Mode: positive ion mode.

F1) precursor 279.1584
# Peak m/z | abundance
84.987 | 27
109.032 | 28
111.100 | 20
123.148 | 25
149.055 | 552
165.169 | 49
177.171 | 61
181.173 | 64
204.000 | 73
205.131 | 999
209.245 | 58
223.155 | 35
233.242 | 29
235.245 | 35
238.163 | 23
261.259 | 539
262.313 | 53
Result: Composition C16H23O4+; not identified further. A better scan would help confirm this. Some main peaks are unassigned, so the spectrum may be mixed. Retention time: 23.3 min.

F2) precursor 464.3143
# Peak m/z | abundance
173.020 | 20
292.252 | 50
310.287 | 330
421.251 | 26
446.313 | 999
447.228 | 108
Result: Composition C23H47NO6P+; not identified further. A better scan would help confirm this. Some main peaks are unassigned, so the spectrum may be mixed. Retention time: 23.3 min.

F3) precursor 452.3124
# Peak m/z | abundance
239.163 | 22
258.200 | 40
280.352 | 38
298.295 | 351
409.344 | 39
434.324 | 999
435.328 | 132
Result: Composition C22H47NO6P+; not identified further. A better scan would help confirm this. Some main peaks are unassigned, so the spectrum may be mixed. Retention time: 23.3 min.

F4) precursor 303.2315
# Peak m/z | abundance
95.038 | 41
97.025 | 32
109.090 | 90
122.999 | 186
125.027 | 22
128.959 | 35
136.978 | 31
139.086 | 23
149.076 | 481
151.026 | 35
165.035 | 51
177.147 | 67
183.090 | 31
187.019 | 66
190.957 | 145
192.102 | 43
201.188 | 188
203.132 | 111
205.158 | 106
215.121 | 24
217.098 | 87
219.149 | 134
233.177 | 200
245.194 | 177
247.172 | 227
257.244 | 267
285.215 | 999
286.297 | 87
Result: Ion formula probably C20H31O2+. Some main peaks are unassigned, so the spectrum may be mixed. Retention time: 23.5 min.

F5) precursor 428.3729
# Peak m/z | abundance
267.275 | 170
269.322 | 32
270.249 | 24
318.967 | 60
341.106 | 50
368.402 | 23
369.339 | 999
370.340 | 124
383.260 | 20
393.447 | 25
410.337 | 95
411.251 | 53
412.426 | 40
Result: Ion formula probably C25H50NO4+. A better scan would help confirm this. Retention time: 23.5 min.

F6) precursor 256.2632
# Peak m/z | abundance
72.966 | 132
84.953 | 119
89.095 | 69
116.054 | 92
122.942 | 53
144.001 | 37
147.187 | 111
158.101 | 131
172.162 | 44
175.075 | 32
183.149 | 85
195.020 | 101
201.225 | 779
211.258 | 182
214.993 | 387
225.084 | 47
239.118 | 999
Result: Ion formula probably C16H34NO+. A better scan would help confirm this. Some main peaks are unassigned, so the spectrum may be mixed. Retention time: 23.5 min.

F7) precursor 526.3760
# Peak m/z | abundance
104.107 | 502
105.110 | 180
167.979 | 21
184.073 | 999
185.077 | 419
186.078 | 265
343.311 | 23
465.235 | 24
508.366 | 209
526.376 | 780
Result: Ion formula probably C26H55NO7P+. Likely class: Glycerophospholipids. The selected precursor is its M+2 isotope peak. Retention time: 23.5 min.

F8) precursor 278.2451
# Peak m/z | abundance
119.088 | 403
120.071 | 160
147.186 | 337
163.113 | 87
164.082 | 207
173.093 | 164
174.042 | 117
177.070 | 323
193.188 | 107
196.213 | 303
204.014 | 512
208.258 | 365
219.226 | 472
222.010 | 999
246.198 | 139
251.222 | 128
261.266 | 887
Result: Ion formula probably C16H33NNaO+. This ion alone may not settle the call. Some main peaks are unassigned, so the spectrum may be mixed. Retention time: 23.6 min.

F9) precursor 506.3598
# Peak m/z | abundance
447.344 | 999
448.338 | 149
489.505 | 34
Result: Composition C26H53NO6P+; not identified further. A better scan would help confirm this. Retention time: 23.8 min.

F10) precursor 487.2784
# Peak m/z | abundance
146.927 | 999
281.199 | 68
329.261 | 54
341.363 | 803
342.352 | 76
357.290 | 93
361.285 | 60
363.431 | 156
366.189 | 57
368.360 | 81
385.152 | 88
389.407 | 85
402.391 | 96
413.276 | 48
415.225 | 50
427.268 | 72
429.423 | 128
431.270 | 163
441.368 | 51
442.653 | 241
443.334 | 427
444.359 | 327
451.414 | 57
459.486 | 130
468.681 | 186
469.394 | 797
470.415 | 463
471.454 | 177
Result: Ion formula probably C23H45NaO7P+. A better scan would help confirm this. Some main peaks are unassigned, so the spectrum may be mixed. Retention time: 23.8 min.

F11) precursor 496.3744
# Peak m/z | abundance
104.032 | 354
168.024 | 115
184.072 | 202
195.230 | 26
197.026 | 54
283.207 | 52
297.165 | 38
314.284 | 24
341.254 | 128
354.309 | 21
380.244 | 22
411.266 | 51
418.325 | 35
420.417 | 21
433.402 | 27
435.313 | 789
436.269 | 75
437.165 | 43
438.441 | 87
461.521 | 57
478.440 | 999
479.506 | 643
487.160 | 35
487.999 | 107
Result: Ion formula probably C25H55NO6P+. Some main peaks are unassigned, so the spectrum may be mixed. Retention time: 23.8 min.

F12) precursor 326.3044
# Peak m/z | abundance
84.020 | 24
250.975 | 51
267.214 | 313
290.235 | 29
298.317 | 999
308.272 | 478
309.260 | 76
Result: Ion formula probably C20H40NO2+. A better scan would help confirm this. Some main peaks are unassigned, so the spectrum may be mixed. Retention time: 23.9 min.

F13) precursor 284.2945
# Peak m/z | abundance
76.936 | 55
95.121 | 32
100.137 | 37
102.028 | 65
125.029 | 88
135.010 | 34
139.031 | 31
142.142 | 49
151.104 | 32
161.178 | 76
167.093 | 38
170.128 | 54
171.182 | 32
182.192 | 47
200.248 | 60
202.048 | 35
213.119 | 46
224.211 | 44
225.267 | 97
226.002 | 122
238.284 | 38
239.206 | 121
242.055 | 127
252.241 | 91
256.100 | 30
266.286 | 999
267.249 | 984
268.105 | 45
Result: Ion formula probably C18H38NO+. Some main peaks are unassigned, so the spectrum may be mixed. Retention time: 24.0 min.

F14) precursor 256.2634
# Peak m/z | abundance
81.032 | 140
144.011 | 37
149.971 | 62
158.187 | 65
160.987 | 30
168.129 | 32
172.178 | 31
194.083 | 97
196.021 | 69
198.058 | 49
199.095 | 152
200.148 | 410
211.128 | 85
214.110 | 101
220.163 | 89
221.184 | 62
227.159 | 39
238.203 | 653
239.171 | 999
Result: Ion formula probably C16H34NO+. A better scan would help confirm this. Some main peaks are unassigned, so the spectrum may be mixed. Retention time: 24.1 min.

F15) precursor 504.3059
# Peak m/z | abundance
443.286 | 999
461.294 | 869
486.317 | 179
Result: Composition C23H48NNaO7P+; not identified further. A better scan would help confirm this. Retention time: 24.1 min.

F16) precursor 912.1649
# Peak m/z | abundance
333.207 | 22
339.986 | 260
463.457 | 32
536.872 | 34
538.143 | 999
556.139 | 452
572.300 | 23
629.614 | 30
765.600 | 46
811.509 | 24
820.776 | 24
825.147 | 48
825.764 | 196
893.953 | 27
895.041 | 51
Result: Tentatively 3-Hydroxy-3-methylglutaryl-CoA, CC(O)(CC(=O)O)CC(=O)SCCNC(=O)CCNC(=O)C(O)C(C)(C)COP(=O)(O)OP(=O)(O)OCC1OC(n2cnc3c(N)ncnc32)C(O)C1OP(=O)(O)O (C27H44N7O20P3S, [M+H]+). Likely class: Fatty Acyls. Retention time: 24.1 min.
Possible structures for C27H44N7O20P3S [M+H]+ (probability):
  3-Hydroxy-3-methylglutaryl-CoA, CC(O)(CC(=O)O)CC(=O)SCCNC(=O)CCNC(=O)C(O)C(C)(C)COP(=O)(O)OP(=O)(O)OCC1OC(n2cnc3c(N)ncnc32)C(O)C1OP(=O)(O)O (0.56)
  3-Hydroxyadipyl-CoA, CC(C)(COP(=O)(O)OP(=O)(O)OCC1OC(n2cnc3c(N)ncnc32)C(O)C1OP(=O)(O)O)C(O)C(=O)NCCC(=O)NCCSC(=O)CC(O)CCC(=O)O (0.05)
  something else (0.39)
Assigned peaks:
  825.147 = C24H40N6O20P3+ loss of C3H5NS

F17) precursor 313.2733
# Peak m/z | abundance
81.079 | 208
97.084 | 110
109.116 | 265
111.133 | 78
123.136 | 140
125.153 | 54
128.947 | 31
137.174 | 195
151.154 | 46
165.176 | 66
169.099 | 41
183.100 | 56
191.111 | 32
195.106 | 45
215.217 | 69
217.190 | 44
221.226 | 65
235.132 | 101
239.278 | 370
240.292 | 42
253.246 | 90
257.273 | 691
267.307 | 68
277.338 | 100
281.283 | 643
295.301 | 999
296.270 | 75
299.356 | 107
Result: Composition C19H37O3+; not identified further. A better scan would help confirm this. Some main peaks are unassigned, so the spectrum may be mixed. Retention time: 24.1 min.

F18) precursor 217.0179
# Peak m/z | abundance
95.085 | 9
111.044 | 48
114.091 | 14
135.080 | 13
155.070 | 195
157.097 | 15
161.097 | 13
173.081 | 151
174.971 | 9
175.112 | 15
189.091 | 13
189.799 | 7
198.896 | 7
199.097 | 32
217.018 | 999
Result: Fragments with one fitting formula: 111.044 C6H7O2+. No formula scored well. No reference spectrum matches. Retention time: 24.1 min.

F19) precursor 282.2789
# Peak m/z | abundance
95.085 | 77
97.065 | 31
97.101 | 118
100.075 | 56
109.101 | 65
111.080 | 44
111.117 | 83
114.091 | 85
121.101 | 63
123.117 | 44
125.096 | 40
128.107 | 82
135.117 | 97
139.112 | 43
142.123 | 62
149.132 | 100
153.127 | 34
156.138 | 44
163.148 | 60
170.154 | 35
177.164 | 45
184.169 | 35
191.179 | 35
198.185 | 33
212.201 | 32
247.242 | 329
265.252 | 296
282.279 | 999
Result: Tentatively the lipid FA 18:1 amide (C18H35NO, [M+H]+). Retention time: 24.2 min.
Assigned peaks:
  95.085 = C7H11+
  97.065 = C6H9O+
  97.101 = C7H13+
  100.075 = C5H10NO+
  109.101 = C8H13+
  111.080 = C7H11O+
  111.117 = C8H15+
  114.091 = C6H12NO+
  121.101 = C9H13+
  123.117 = C9H15+
  125.096 = C8H13O+
  128.107 = C7H14NO+
  135.117 = C10H15+
  139.112 = C9H15O+
  142.123 = C8H16NO+
  149.132 = C11H17+
  153.127 = C10H17O+
  156.138 = C9H18NO+
  170.154 = C10H20NO+
  184.169 = C11H22NO+ loss of C7H14
  198.185 = C12H24NO+ loss of C6H12
  212.201 = C13H26NO+ loss of C5H10
  247.242 = C18H31+ loss of H2O + NH3
  265.252 = C18H33O+ loss of NH3
  282.279 = C18H36NO+ precursor

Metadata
Organism: Homo sapiens
Instrument: LTQ Orbitrap Velos
Study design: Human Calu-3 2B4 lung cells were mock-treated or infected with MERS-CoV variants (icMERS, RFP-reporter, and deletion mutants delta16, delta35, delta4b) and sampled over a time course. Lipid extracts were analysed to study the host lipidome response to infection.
Sample metadata: treatment: mock infection; time: 0 hours; method: lipidomics, positive mode; material: Calu-3 2B4 cells
Data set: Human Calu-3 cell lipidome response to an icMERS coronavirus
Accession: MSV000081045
